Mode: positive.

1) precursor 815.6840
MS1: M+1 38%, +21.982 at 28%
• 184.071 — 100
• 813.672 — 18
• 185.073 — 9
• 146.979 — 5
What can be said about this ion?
Probably SM 42:2;O2, C47H93N2O6P, as [M+H]+. The selected precursor is its M+2 isotope peak. Confidence 0.80. Retention time: 16.9 min. CE 20.

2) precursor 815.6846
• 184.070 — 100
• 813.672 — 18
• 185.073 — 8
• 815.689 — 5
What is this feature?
Probably SM 42:2;O2, C47H93N2O6P, as [M+H]+. The selected precursor is its M+2 isotope peak. Confidence 0.71. The spectrum may be mixed. Retention time: 16.9 min. CE 20.

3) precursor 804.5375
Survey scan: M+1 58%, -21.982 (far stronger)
• 184.071 — 100
• 146.980 — 75 [C2H5NaO4P+]
• 804.536 — 44
• 780.540 — 43
• 781.546 — 41
• 649.506 — 30
• 621.473 — 28
• 601.508 — 27
• 624.556 — 26
• 185.073 — 23
• 186.076 — 22
• 623.493 — 17
• 783.556 — 16
• 622.479 — 15
What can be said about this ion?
Tentative composition C44H80NNaO8P+. This scan alone may not settle the call. Confidence 0.59. Retention time: 16.9 min. CE 20.

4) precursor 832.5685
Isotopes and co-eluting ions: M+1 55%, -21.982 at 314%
• 832.569 — 100 [C46H84NNaO8P+ (precursor)]
• 146.980 — 46 [C2H5NaO4P+]
• 184.071 — 40
• 652.596 — 30
• 649.506 — 26
• 650.571 — 20
• 830.555 — 19
• 774.564 — 18 [C44H82NNaO6P+ loss of C2H2O2]
• 650.510 — 15
• 773.497 — 15
• 97.062 — 15 [C4H10NaO+]
• 648.558 — 14
• 159.113 — 13
• 651.523 — 13
What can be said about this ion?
Probably PC 38:4, C46H84NO8P, as [M+Na]+. This ion alone may not settle the call. Confidence 0.70. Retention time: 16.8 min. CE 20.

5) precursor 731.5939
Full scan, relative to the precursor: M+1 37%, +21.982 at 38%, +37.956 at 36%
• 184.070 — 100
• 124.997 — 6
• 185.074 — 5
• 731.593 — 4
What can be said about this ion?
Ion formula C41H84N2O6P+; adduct and structure open. This scan alone may not settle the call. Retention time: 16.9 min. CE 20.

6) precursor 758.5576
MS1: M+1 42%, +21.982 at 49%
• 184.070 — 100 [C5H15NO4P+]
• 758.558 — 21 [C42H81NO8P+ (precursor)]
• 185.073 — 7
What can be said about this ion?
Probably PC 34:2, C42H80NO8P, as [M+H]+. This scan alone may not settle the call. Confidence 0.90. Retention time: 16.9 min. CE 20.

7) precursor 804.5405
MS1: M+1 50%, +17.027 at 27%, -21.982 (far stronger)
• 184.070 — 100 [C5H15NO4P+]
• 146.979 — 88
• 601.514 — 31
• 804.540 — 31 [C46H79NO8P+ (precursor)]
• 780.537 — 30
• 623.491 — 25
• 624.558 — 19
• 603.526 — 16
• 597.478 — 16
• 782.561 — 15
• 341.297 — 14
• 577.510 — 14
• 649.507 — 13
• 265.252 — 11 [C18H33O+]
Annotation?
Probably PC 38:7, C46H78NO8P, as [M+H]+. This scan alone may not settle the call. Confidence 0.82. Retention time: 16.9 min. CE 20.

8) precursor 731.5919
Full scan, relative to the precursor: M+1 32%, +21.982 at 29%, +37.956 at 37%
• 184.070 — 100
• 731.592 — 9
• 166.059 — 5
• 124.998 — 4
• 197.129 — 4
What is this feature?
Tentative composition C41H82N2O6P+. The selected precursor is its M+2 isotope peak. Confidence 0.51. Retention time: 16.9 min. CE 20.

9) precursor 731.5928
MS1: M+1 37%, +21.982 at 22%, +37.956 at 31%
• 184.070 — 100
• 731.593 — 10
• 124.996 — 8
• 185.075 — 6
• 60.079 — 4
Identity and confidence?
Ion formula C41H84N2O6P+; adduct and structure open. Retention time: 16.9 min. CE 20.

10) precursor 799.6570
• 184.071 — 100 [C5H15NO4P+]
• 799.656 — 14 [C46H92N2O6P+ (precursor)]
• 797.608 — 13
• 797.514 — 8
• 185.074 — 7
• 146.981 — 7
• 599.495 — 6
• 86.095 — 5 [C5H12N+]
• 761.570 — 5
• 782.554 — 5
• 723.490 — 5
• 783.559 — 4
• 756.082 — 4
What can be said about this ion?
Likely formula C46H91N2O6P ([M+H]+, ion C46H92N2O6P+). Confidence 0.75. The spectrum may be mixed. Retention time: 16.9 min. CE 20.

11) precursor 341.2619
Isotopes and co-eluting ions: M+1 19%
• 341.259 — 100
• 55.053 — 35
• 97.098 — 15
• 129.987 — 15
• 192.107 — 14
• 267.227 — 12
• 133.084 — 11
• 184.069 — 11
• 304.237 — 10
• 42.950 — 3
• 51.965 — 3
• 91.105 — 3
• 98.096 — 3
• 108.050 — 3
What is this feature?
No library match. No confident formula. Low-mass fragments fit 98.096 C6H12N+, 55.053 C4H7+. Retention time: 16.9 min. CE 20.

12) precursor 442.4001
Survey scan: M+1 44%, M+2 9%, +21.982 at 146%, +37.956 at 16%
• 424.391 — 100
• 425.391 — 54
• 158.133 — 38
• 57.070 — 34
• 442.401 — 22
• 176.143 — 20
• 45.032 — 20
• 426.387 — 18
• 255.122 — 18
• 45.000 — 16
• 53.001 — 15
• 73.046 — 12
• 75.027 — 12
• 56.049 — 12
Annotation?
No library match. No confident formula. Mass differences fit H2O to 424.391. Low-mass fragments fit 57.070 C4H9+, 56.049 C3H6N+, 45.032 C2H5O+. Retention time: 16.9 min. CE 20.

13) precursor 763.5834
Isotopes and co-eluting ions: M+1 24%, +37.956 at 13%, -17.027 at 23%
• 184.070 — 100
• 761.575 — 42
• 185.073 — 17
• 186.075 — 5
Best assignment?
Tentative composition C41H84N2O8P+. This ion alone may not settle the call. Confidence 0.79. Retention time: 16.9 min. CE 20.

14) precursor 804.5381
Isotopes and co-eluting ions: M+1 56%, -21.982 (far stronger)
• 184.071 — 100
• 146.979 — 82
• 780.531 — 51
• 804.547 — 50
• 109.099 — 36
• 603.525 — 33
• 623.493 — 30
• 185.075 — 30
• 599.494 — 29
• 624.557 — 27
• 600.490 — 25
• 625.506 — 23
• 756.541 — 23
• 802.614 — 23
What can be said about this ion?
Tentative composition C44H80NNaO8P+. This scan alone may not settle the call. Confidence 0.50. Retention time: 16.9 min. CE 20.

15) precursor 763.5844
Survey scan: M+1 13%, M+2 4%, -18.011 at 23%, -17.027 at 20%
• 184.070 — 100 [C5H15NO4P+]
• 761.575 — 44
• 185.075 — 22
• 124.998 — 7
• 186.075 — 5 [C8H12NO4+]
• 763.582 — 4
Best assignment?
Tentative composition C41H84N2O8P+. This ion alone may not settle the call. Confidence 0.69. Retention time: 16.9 min. CE 20.

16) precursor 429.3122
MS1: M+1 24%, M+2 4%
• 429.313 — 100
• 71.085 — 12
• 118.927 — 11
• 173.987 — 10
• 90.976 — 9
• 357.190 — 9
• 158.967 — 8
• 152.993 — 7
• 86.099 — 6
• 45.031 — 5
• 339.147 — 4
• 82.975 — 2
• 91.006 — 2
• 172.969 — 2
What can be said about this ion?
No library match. No confident formula. Low-mass fragments fit 71.085 C5H11+, 45.031 C2H5O+. Retention time: 16.9 min. CE 20.

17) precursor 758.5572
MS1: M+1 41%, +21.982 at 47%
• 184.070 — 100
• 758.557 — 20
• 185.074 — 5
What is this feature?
Ion formula C42H81NO8P+; adduct and structure open. Class: Glycerophospholipids. This scan alone may not settle the call. Confidence 0.97. Retention time: 16.9 min. CE 20.

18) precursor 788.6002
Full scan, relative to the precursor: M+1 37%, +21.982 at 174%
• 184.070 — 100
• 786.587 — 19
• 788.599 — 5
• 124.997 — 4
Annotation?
Ion formula C44H85NO8P+; adduct and structure open. Class: Glycerophospholipids. The selected precursor is its M+2 isotope peak. Confidence 0.92. Retention time: 16.8 min. CE 20.

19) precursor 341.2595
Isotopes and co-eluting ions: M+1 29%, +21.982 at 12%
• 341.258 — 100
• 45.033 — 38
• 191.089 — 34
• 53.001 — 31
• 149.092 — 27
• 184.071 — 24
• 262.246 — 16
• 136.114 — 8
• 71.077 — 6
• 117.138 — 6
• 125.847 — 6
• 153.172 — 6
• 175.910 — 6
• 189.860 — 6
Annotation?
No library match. No confident formula. Low-mass fragments fit 117.138 C6H17N2+, 45.033 C2H5O+. Retention time: 16.9 min. CE 20.

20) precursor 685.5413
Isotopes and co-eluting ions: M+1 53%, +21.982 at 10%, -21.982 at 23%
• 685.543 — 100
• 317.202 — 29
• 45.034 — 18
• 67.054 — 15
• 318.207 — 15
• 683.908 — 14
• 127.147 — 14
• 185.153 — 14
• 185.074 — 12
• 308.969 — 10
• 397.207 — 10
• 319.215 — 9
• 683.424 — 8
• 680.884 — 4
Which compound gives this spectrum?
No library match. No confident formula. Low-mass fragments fit 127.147 C9H19+, 45.034 C2H5O+. Retention time: 16.9 min. CE 20.

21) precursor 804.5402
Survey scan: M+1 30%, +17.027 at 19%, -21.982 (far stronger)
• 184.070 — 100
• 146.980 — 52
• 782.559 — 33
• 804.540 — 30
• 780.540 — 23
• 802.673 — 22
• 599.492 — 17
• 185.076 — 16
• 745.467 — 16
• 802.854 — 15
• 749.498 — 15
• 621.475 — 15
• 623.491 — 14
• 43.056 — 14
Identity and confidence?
Ion formula C46H79NO8P+; adduct and structure open. This scan alone may not settle the call. Retention time: 16.9 min. CE 20.

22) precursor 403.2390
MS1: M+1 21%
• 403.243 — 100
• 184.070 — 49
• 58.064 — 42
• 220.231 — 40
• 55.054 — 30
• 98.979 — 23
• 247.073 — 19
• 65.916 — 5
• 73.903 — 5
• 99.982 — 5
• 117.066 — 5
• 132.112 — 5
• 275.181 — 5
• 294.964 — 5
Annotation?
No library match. No confident formula. Low-mass fragments fit 132.112 C5H14N3O+, 58.064 C3H8N+, 55.054 C4H7+. Retention time: 16.9 min. CE 20.

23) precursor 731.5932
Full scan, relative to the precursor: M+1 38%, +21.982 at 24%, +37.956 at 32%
• 184.070 — 100 [C5H15NO4P+]
• 731.592 — 7
• 166.059 — 4
Identity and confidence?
Ion formula C41H84N2O6P+; adduct and structure open. Class: Sphingolipids. This scan alone may not settle the call. Confidence 0.92. Retention time: 16.9 min. CE 20.

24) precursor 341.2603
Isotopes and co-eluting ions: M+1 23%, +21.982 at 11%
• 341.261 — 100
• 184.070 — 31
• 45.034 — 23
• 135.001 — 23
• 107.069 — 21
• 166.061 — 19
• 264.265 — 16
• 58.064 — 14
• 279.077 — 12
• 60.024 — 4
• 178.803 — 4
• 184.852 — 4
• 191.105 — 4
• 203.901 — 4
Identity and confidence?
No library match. No confident formula. Low-mass fragments fit 107.069 C4H11O3+, 58.064 C3H8N+, 45.034 C2H5O+. Retention time: 16.9 min. CE 20.

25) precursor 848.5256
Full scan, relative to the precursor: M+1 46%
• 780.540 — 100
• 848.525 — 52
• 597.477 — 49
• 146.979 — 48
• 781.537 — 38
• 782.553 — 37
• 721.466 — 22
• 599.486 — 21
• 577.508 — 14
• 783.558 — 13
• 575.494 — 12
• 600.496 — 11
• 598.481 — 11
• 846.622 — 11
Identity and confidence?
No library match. No confident formula. Retention time: 16.9 min. CE 20.

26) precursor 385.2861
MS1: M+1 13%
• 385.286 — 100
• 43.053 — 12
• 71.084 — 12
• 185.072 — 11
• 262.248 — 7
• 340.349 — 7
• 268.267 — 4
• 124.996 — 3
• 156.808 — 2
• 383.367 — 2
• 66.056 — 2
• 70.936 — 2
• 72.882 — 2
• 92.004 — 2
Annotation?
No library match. No confident formula. Low-mass fragments fit 71.084 C5H11+, 43.053 C3H7+. Retention time: 16.9 min. CE 20.

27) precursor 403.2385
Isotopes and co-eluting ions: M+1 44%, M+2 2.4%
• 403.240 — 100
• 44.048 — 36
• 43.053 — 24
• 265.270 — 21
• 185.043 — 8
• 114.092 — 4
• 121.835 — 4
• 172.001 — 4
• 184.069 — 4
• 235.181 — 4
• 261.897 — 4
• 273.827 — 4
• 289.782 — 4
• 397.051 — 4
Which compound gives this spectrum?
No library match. No confident formula. Low-mass fragments fit 114.092 C6H12NO+, 44.048 C2H6N+, 43.053 C3H7+. Retention time: 16.9 min. CE 20.

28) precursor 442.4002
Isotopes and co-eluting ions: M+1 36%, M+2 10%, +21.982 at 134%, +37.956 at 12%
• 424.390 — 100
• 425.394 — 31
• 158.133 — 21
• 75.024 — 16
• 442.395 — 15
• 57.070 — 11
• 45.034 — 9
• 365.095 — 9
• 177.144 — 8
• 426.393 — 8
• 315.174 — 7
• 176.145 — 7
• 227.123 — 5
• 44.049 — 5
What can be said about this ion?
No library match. No confident formula. Mass differences fit H2O to 424.390. Low-mass fragments fit 57.070 C4H9+, 45.034 C2H5O+. Retention time: 16.9 min. CE 20.

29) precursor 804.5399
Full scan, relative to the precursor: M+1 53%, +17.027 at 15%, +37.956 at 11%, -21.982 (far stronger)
• 184.070 — 100
• 146.979 — 70
• 804.542 — 28
• 621.477 — 22
• 802.678 — 22
• 781.546 — 20
• 782.554 — 20
• 780.546 — 17
• 721.459 — 17
• 774.500 — 16 [C44H73NO8P+ loss of C2H6]
• 71.073 — 16
• 748.549 — 15
• 624.557 — 15
• 185.074 — 15
Which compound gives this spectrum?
Probably PC 38:7, C46H78NO8P, as [M+H]+. This scan alone may not settle the call. Confidence 0.81. Retention time: 16.9 min. CE 20.

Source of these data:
Sample origin: Homo sapiens
Acquired on: Bruker TIMS tof MS
Material: urine
Extract: untreated raw urine
Sample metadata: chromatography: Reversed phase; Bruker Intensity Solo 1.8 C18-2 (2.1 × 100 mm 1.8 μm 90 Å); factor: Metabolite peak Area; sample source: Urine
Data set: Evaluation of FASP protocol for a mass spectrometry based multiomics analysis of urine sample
